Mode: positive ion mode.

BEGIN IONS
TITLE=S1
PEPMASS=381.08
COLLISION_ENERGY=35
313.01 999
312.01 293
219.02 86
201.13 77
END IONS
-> Likely inorganic or metal-containing ion. A better scan would help confirm this. Retention time: 403 s.

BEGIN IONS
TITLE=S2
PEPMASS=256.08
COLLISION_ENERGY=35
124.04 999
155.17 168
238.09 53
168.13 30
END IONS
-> Ion formula probably C11H14NO6+. A better scan would help confirm this. Retention time: 417 s.

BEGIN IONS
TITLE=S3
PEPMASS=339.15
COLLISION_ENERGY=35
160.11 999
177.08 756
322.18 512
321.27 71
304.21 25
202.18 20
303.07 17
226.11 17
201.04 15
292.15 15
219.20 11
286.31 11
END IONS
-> Ion formula C16H23N2O6+; adduct and structure open. A better scan would help confirm this. Retention time: 424 s.

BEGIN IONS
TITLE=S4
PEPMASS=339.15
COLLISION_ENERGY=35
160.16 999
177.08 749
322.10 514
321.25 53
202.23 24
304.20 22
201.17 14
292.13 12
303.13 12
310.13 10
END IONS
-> Ion formula C16H23N2O6+; adduct and structure open. A better scan would help confirm this. Retention time: 426 s.

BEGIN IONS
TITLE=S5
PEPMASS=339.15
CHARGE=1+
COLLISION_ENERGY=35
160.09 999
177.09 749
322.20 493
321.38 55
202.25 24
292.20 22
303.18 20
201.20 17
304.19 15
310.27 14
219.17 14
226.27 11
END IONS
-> Ion formula C16H23N2O6+; adduct and structure open. A better scan would help confirm this. Retention time: 427 s.

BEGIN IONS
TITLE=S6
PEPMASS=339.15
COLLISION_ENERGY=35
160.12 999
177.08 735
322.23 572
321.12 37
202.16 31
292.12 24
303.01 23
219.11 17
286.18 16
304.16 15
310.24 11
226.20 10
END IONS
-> Likely formula C16H22N2O6 ([M+H]+, ion C16H23N2O6+). A better scan would help confirm this. Retention time: 429 s.
Chance of each structure for C16H22N2O6 [M+H]+: NCCc1c[nH]c2ccc(OC3OC(CO)C(O)C(O)C3O)cc12 (in silico): 8%; NCCc1cn(C2CC(O)C(O)C(O)(CO)O2)c2ccc(O)cc12: 3%; none of these: 89%

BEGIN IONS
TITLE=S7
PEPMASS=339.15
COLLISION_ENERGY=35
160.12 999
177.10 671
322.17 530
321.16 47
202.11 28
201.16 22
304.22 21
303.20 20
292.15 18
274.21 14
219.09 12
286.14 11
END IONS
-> Ion formula C16H23N2O6+; adduct and structure open. A better scan would help confirm this. Retention time: 431 s.

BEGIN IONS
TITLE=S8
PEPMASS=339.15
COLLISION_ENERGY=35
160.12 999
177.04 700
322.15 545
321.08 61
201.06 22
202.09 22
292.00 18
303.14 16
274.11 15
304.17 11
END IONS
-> Ion formula C16H23N2O6+; adduct and structure open. A better scan would help confirm this. Retention time: 432 s.

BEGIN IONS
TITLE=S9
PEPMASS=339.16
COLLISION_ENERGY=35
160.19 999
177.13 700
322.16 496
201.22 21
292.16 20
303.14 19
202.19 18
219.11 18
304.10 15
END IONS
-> Ion formula C16H23N2O6+; adduct and structure open. A better scan would help confirm this. Retention time: 436 s.

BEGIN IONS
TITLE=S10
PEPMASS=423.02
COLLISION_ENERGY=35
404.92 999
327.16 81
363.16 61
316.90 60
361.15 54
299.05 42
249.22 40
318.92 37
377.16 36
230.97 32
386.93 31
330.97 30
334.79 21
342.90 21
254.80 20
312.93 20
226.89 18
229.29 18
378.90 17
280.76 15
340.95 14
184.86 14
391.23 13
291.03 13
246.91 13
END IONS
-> Likely inorganic or metal-containing ion. Retention time: 471 s.

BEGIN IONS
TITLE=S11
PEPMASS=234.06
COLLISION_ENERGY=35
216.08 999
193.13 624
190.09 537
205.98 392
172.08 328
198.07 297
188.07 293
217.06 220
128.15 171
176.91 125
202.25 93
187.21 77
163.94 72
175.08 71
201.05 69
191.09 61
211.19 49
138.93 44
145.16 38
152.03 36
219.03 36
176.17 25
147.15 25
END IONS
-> Ion formula probably C8H12NO7+. This ion alone may not settle the call. Retention time: 481 s.

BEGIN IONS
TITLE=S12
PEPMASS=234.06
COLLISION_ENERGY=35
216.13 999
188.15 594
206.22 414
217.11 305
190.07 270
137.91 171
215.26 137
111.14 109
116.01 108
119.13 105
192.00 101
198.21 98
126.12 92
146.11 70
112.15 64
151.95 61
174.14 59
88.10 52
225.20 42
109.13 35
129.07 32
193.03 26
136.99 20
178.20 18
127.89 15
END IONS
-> Ion formula probably C8H12NO7+. This ion alone may not settle the call. Retention time: 483 s.

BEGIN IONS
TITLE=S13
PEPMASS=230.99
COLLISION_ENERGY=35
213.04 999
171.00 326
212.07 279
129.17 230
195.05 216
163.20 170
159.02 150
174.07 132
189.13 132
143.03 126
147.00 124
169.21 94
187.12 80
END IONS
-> Ion formula probably C6H8KO7+. This ion alone may not settle the call. Retention time: 486 s.

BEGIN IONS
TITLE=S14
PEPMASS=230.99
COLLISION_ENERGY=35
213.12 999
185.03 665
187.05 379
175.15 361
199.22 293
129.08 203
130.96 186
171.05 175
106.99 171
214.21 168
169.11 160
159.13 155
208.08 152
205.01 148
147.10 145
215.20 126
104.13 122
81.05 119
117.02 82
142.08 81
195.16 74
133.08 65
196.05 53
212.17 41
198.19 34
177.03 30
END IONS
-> Ion formula probably C6H8KO7+. This ion alone may not settle the call. Retention time: 490 s.

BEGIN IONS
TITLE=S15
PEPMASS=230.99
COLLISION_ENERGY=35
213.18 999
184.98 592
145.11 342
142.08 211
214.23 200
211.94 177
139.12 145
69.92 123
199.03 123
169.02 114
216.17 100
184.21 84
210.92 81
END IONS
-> Ion formula probably C6H8KO7+. This ion alone may not settle the call. Retention time: 497 s.

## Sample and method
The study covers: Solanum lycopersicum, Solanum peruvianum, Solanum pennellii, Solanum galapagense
Instrument: LTQ-FT (Thermo Fisher Scientific)
Sample: tissue: fruit; cultivar: LA0372; organism: Solanum peruvianum
Study: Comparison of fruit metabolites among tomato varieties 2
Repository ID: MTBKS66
